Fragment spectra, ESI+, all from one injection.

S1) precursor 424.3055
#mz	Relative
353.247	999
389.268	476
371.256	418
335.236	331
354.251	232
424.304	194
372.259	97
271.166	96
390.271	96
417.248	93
Tentatively 7-Ketodeoxycholic acid, CC(CCC(=O)O)C1CCC2C3C(=O)CC4CC(O)CCC4(C)C3CC(O)C12C (C24H38O5, [M+NH4]+). Class: Steroids and steroid derivatives. RT 5.3 min.
Possible structures for C24H38O5 [M+NH4]+ (probability): 7-Ketodeoxycholic acid, CC(CCC(=O)O)C1CCC2C3C(=O)CC4CC(O)CCC4(C)C3CC(O)C12C: 65%; none of these: 35%
Peak formulas, by exact mass: 335.236 C24H31O+ loss of H11NO4; 353.247 C24H33O2+ loss of H9NO3; 389.268 C24H37O4+ loss of H2O + NH3; 424.304 precursor

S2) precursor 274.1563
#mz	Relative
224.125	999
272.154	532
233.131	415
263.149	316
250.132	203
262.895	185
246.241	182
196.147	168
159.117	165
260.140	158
Small ions: 159.117 C12H15+. RT 5.4 min.

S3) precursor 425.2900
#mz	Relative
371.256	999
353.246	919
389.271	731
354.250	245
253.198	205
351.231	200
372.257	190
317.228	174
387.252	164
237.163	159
C24H41O6+; most likely C24H40O6 as [M+H]+. No structure assigned. RT 4.8 min.

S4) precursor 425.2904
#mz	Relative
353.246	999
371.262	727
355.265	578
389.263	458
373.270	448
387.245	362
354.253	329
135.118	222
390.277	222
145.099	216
Composition C24H41O6+; not identified further. A better scan would help confirm this. RT 5.1 min.

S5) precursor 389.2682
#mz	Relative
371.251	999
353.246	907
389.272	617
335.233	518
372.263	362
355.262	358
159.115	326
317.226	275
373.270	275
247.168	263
Unassigned. RT 4.8 min.

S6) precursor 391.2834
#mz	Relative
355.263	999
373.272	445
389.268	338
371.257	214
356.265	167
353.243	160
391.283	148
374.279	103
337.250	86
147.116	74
Composition C24H39O4+; not identified further. A better scan would help confirm this. RT 4.9 min.

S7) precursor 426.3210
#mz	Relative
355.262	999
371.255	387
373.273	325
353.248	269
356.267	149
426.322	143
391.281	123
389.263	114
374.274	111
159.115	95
Composition C24H44NO5+; not identified further. A better scan would help confirm this. RT 4.8 min.

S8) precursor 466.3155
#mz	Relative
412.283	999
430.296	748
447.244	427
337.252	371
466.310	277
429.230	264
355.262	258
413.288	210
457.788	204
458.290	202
Composition C26H44NO6+; not identified further. RT 5.1 min.

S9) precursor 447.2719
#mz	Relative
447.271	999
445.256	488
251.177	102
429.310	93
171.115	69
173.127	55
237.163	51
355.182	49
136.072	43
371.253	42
Tentative composition C24H40NaO6+. This ion alone may not settle the call. RT 5.1 min.

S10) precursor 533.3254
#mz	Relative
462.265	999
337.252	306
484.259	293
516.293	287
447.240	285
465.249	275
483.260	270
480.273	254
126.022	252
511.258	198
Tentatively Taurocholic acid, CC(CCC(=O)NCCS(=O)(=O)O)C1CCC2C3C(O)CC4CC(O)CCC4(C)C3CC(O)C12C or a related isomer (C26H45NO7S, [M+NH4]+). RT 4.8 min.

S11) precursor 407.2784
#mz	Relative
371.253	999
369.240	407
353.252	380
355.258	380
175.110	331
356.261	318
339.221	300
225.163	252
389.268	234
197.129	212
C24H39O5+; most likely C24H38O5 as [M+H]+. No structure assigned. Some main peaks are unassigned, so the spectrum may be mixed. RT 4.8 min.

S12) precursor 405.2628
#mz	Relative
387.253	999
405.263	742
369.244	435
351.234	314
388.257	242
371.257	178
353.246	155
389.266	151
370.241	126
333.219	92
Composition C24H37O5+; not identified further. A better scan would help confirm this. RT 5.1 min.
Possible structures for C24H36O5 [M+H]+ (probability): 2beta,3beta-Dihydroxy-6-oxo-5alpha-chol-7-en-24-oic acid, CC(CCC(=O)O)C1CCC2C3=CC(=O)C4CC(O)C(O)CC4(C)C3CCC21C: 15%; 3alpha,12alpha-Dihydroxy-6-oxo-5beta-chol-7-en-24-oic Acid, CC(CCC(=O)O)C1CCC2C3=CC(=O)C4CC(O)CCC4(C)C3CC(O)C21C: 8%; 7alpha,12alpha-dihydroxy-3-oxochol-4-en-24-oate, CC(CCC(=O)O)C1CCC2C3C(O)CC4=CC(=O)CCC4(C)C3CC(O)C12C: 5%; 3alpha-Hydroxy-1,7-dioxo-5beta-cholan-24-oic Acid, CC(CCC(=O)O)C1CCC2C3C(=O)CC4CC(O)CC(=O)C4(C)C3CCC12C: 4%; none of these: 68%
Peak formulas, by exact mass: 351.234 C24H31O2+ loss of 3 H2O; 369.244 C24H33O3+ loss of 2 H2O; 387.253 C24H35O4+ loss of H2O; 405.263 precursor

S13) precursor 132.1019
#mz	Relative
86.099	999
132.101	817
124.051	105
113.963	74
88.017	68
Composition C6H14NO2+; not identified further. A better scan would help confirm this. RT 5.0 min.

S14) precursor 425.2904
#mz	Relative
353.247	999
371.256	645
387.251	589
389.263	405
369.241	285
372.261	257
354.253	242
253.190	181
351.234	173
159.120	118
C24H41O6+; most likely C24H40O6 as [M+H]+. No structure assigned. RT 5.1 min.

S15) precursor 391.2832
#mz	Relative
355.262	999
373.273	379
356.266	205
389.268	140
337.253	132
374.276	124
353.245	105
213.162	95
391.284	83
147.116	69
Composition C24H39O4+; not identified further. A better scan would help confirm this. RT 4.8 min.

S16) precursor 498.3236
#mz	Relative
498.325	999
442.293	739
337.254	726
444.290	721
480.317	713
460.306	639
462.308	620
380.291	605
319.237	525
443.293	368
Tentative composition C27H48NO5S+. RT 5.0 min.

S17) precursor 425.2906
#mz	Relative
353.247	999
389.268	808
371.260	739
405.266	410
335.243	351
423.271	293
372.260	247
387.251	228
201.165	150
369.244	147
C24H41O6+; most likely C24H40O6 as [M+H]+. No structure assigned. RT 4.8 min.

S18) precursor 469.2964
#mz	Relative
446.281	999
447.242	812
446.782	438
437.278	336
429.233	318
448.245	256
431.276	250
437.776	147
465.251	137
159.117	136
Small ions: 159.117 C12H15+. RT 5.5 min.

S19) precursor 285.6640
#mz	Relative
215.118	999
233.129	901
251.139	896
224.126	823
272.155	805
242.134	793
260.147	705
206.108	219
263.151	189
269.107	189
No annotation. RT 5.1 min.

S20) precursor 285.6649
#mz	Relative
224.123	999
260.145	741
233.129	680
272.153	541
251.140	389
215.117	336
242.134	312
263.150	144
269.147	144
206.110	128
Unknown. RT 5.1 min.

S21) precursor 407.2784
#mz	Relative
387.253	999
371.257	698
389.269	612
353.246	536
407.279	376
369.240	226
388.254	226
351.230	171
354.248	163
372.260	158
Composition C24H39O5+; not identified further. A better scan would help confirm this. RT 4.9 min.

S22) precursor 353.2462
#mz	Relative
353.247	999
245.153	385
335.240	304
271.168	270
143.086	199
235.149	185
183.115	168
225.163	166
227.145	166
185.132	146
Composition C24H33O2+; not identified further. A better scan would help confirm this. RT 5.4 min.

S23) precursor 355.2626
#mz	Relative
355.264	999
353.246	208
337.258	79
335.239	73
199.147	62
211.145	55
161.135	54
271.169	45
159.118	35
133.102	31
Composition C24H35O2+; not identified further. RT 5.4 min.

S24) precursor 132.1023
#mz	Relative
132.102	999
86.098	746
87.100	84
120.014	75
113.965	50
Composition C6H14NO2+; not identified further. A better scan would help confirm this. RT 5.1 min.

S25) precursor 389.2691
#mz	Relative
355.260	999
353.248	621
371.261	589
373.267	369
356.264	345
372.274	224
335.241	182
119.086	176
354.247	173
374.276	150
Tentative composition C24H37O4+. Some main peaks are unassigned, so the spectrum may be mixed. RT 4.8 min.

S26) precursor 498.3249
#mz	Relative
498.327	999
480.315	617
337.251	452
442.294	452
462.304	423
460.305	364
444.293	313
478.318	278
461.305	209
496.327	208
C27H48NO5S+; most likely C27H47NO5S as [M+H]+. No structure assigned. RT 5.0 min.

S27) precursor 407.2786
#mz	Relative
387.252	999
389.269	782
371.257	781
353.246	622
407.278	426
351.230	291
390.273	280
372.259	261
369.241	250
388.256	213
C24H39O5+; most likely C24H38O5 as [M+H]+. No structure assigned. RT 5.0 min.

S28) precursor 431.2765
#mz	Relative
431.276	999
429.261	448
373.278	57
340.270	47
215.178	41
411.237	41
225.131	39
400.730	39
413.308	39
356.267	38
Tentative composition C24H40NaO5+. RT 5.5 min.

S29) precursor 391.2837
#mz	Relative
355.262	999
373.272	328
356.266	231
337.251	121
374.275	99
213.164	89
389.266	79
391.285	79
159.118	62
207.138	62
Composition C24H39O4+; not identified further. A better scan would help confirm this. RT 4.8 min.

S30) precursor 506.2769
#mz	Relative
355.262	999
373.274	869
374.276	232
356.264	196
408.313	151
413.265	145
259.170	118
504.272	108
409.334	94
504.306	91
Composition C24H44NO8S+; not identified further. A better scan would help confirm this. RT 5.0 min.

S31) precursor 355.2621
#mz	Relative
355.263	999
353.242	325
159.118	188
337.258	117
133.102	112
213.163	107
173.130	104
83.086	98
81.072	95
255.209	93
Composition C24H35O2+; not identified further. RT 5.5 min.

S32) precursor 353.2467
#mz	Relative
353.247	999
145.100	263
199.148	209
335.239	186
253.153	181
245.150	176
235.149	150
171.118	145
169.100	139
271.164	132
Composition C24H33O2+; not identified further. A better scan would help confirm this. RT 5.4 min.

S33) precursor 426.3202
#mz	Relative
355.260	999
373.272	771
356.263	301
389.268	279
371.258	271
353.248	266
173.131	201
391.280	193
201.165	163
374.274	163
Composition C24H44NO5+; not identified further. RT 4.8 min.

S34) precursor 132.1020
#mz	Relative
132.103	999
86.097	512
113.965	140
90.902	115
Tentatively Leucine, CC(C)CC(N)C(=O)O or a related isomer (C6H13NO2, [M+H]+). Class: Carboxylic acids and derivatives. RT 5.1 min.
Possible structures for C6H13NO2 [M+H]+ (probability): Leucine, CC(C)CC(N)C(=O)O: 60%; Isoleucine, CCC(C)C(N)C(=O)O: 6%; none of these: 34%
Peak formulas, by exact mass: 86.097 C5H12N+ loss of CH2O2; 132.103 precursor

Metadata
Source: Mus musculus
Mass spectrometer: maXis
Study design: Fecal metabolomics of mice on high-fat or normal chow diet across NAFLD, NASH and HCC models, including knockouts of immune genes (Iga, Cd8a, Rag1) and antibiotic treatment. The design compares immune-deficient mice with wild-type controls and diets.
Time: 11 months
Material: feces
Strain: C57Bl/6
Method: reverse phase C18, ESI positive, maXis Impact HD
Health: SI, NASH, obese
Extract: ethanol-water (9:1)
Treatment: high-fat diet
Antibiotics: none
Project: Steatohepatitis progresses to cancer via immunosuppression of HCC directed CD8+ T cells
